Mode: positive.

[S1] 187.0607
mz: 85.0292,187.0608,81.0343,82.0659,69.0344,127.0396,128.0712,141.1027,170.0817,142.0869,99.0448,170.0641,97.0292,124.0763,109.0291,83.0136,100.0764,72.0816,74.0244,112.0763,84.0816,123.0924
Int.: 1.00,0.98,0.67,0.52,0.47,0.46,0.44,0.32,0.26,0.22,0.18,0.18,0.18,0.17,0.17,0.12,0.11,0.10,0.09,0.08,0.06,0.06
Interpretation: Best ion formula, uncertain: C8H11O5+. Estimated probability 0.79. Retention time: 0.7 min.
Fragment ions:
  69.0344 C4H5O+ (loss of C4H6O4)
  81.0343 C5H5O+ (loss of C3H6O4)
  83.0136 C4H3O2+ (loss of C4H8O3)
  85.0292 C4H5O2+ (loss of C4H6O3)
  97.0292 C5H5O2+ (loss of C3H6O3)
  99.0448 C5H7O2+ (loss of C3H4O3)
  109.0291 C6H5O2+ (loss of C2H6O3)
  127.0396 C6H7O3+ (loss of C2H4O2)
  187.0608 C8H11O5+ (precursor)
Structure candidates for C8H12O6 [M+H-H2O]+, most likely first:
  0.08 CC(=O)OC1C2OCC(O2)C(O)C1O
  0.06 CC(=O)OC1C(O)C2COC(O2)C1O
  0.86 other

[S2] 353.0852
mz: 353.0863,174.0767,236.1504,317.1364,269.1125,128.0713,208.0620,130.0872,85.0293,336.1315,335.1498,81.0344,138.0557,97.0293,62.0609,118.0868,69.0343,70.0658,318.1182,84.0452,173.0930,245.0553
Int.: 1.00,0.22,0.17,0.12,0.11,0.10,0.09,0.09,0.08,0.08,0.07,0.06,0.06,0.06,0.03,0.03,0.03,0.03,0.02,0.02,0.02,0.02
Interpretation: By mass alone: 173.0930 C7H13N2O3+, 138.0557 C7H8NO2+, 130.0872 C6H12NO2+, 128.0713 C6H10NO2+, 118.0868 C5H12NO2+, 97.0293 C5H5O2+, 85.0293 C4H5O2+, 84.0452 C4H6NO+, 70.0658 C4H8N+, 69.0343 C4H5O+. No confident formula. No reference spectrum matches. Retention time: 0.7 min.

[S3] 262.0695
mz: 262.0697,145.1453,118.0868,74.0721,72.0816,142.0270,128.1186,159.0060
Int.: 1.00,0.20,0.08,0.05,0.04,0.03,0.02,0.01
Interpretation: Best ion formula, uncertain: C8H17KNO6+. Another ion of the same compound would help confirm this. Retention time: 0.7 min.

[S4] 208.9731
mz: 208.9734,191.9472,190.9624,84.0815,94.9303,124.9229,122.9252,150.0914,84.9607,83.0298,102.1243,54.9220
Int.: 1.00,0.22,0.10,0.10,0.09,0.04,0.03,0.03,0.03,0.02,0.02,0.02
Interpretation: Reads as inorganic or metal-containing ion. Estimated probability 0.80. Retention time: 0.6 min.

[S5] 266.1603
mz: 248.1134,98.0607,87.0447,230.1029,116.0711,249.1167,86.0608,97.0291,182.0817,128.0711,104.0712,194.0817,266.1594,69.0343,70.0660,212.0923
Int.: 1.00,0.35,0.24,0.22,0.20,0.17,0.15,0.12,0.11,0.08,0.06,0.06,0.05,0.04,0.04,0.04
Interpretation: Ion formula C11H24NO6+; adduct and structure open. Retention time: 0.7 min.

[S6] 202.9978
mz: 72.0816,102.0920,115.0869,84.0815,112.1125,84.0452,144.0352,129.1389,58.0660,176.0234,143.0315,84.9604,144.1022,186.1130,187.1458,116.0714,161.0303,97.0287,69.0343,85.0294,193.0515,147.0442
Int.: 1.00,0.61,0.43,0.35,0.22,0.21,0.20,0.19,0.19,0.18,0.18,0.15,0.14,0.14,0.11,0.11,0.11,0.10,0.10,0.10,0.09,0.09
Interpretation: No confident formula. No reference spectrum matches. Retention time: 0.6 min.

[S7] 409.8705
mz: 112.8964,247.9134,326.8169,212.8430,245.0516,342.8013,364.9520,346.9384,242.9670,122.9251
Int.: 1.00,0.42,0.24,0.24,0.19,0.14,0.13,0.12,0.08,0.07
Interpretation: Reads as inorganic or metal-containing ion. Estimated probability 0.80. Retention time: 0.6 min.

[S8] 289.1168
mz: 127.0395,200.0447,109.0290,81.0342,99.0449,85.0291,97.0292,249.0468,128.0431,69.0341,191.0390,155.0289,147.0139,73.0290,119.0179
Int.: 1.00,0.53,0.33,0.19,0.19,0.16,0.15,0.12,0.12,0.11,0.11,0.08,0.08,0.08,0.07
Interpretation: By mass alone: 127.0395 C6H7O3+, 109.0290 C6H5O2+, 99.0449 C5H7O2+, 97.0292 C5H5O2+, 85.0291 C4H5O2+, 81.0342 C5H5O+, 73.0290 C3H5O2+, 69.0341 C4H5O+. No confident formula. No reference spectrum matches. Retention time: 0.7 min.

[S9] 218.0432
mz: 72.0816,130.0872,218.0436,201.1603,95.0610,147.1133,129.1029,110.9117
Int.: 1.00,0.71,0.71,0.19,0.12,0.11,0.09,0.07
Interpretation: No confident formula. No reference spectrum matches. Retention time: 0.6 min.

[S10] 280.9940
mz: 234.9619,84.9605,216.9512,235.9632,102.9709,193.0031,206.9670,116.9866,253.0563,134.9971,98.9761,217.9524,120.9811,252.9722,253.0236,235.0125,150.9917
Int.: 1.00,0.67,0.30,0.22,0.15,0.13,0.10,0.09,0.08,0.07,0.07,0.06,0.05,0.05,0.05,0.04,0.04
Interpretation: Reads as inorganic or metal-containing ion. Estimated probability 0.80. Retention time: 0.6 min.

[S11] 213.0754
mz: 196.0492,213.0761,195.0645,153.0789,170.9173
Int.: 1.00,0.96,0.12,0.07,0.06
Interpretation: Ion C9H10N4NaO+, likely [M+Na]+ of C9H10N4O; structure open. A better scan would help confirm this. Estimated probability 0.75. Retention time: 0.6 min.
Fragment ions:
  153.0789 C6H9N4O+ (loss of C3HNa)
  195.0645 C9H8N4Na+ (loss of H2O)
  196.0492 C9H7N3NaO+ (loss of NH3)
  213.0761 C9H10N4NaO+ (precursor)

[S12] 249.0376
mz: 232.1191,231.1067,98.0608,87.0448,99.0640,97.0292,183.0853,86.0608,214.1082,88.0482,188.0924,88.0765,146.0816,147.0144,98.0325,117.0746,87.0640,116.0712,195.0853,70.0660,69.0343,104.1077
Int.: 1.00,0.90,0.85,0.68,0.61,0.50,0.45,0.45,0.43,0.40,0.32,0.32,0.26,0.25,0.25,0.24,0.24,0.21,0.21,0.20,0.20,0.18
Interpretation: By mass alone: 116.0712 C5H10NO2+, 98.0608 C5H8NO+, 97.0292 C5H5O2+, 88.0765 C4H10NO+, 87.0448 C4H7O2+, 86.0608 C4H8NO+. No confident formula. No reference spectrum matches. Retention time: 0.7 min.

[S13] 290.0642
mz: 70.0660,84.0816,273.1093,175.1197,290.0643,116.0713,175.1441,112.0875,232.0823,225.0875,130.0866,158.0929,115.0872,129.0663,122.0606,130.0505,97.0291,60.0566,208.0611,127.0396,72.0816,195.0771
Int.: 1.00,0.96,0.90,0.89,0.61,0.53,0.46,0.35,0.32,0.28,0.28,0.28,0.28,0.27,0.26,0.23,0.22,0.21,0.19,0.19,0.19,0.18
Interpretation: Ion C9H17KNO7+, likely [M+K]+ of C9H17NO7; structure open. Another ion of the same compound would help confirm this. Estimated probability 0.85. Retention time: 0.7 min.
Fragment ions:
  70.0660 C4H8N+
  72.0816 C4H10N+
  84.0816 C5H10N+
  97.0291 C5H5O2+ (loss of C4H12KNO5)
  116.0713 C5H10NO2+ (loss of C4H7KO5)
  122.0606 C7H8NO+ (loss of C2H9KO6)
  127.0396 C6H7O3+ (loss of C3H10KNO4)
  130.0505 C5H8NO3+ (loss of C4H9KO4)
  130.0866 C6H12NO2+ (loss of C3H5KO5)
  232.0823 C9H14NO6+ (loss of H3KO)
  290.0643 C9H17KNO7+ (precursor)

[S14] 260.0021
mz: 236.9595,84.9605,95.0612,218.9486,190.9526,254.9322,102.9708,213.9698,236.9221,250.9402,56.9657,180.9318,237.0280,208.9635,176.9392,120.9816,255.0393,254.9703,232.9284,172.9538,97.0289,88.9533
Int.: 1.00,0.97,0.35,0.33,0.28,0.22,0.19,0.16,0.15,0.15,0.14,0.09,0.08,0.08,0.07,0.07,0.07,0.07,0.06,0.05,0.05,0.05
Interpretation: Reads as inorganic or metal-containing ion. Estimated probability 0.80. Retention time: 0.6 min.

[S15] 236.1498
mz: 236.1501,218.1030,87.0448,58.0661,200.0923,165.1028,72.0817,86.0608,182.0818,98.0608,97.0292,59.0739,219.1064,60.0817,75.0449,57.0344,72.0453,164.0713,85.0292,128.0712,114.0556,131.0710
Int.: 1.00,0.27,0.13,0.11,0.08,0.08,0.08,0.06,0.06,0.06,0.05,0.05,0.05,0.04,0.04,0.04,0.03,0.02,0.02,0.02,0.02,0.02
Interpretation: Ion C10H22NO5+, likely [M+H]+ of C10H21NO5; structure open. A better scan would help confirm this. Estimated probability 0.91. Retention time: 0.7 min.
Fragment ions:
  57.0344 C3H5O+ (loss of C7H17NO4)
  58.0661 C3H8N+ (loss of C7H14O5)
  60.0817 C3H10N+ (loss of C7H12O5)
  72.0453 C3H6NO+ (loss of C7H16O4)
  72.0817 C4H10N+ (loss of C6H12O5)
  75.0449 C3H7O2+ (loss of C7H15NO3)
  85.0292 C4H5O2+ (loss of C6H17NO3)
  86.0608 C4H8NO+ (loss of C6H14O4)
  87.0448 C4H7O2+ (loss of C6H15NO3)
  97.0292 C5H5O2+ (loss of C5H17NO3)
  98.0608 C5H8NO+ (loss of C5H14O4)
  114.0556 C5H8NO2+ (loss of C5H14O3)
  128.0712 C6H10NO2+ (loss of C4H12O3)
  131.0710 C6H11O3+ (loss of C4H11NO2)
  236.1501 C10H22NO5+ (precursor)

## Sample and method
Source: Cyrtopodium glutiniferum
MS platform: Q Exactive Plus
Preparation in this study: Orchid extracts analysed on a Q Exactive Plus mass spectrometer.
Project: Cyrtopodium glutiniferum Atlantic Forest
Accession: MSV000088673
